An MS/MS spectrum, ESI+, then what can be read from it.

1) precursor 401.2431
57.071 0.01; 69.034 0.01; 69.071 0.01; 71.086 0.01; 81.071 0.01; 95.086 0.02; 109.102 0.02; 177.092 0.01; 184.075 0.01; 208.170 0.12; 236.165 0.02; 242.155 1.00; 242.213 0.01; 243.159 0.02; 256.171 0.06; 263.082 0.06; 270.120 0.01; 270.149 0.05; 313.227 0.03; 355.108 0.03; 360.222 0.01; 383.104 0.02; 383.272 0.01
Candidate ion formulas, none certain: C23H33N2O4+, score 0.71. The first would be C23H32N2O4 as [M+H]+. If C23H33N2O4+: assigned ions: 256.171 C17H22NO+, 242.155 C16H20NO+, 208.170 C13H22NO+. Observed at 796 s.

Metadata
Source given for the study: cereal vinegar sediment (food)
MS platform: Q Exactive HF-X
Preparation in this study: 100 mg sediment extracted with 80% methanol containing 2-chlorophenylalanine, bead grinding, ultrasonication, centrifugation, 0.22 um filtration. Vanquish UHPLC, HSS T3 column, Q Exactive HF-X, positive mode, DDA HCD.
Material: cereal vinegar sediment
Extract: 80% methanol
Method: positive mode, HSS T3, Q Exactive HF-X
Title: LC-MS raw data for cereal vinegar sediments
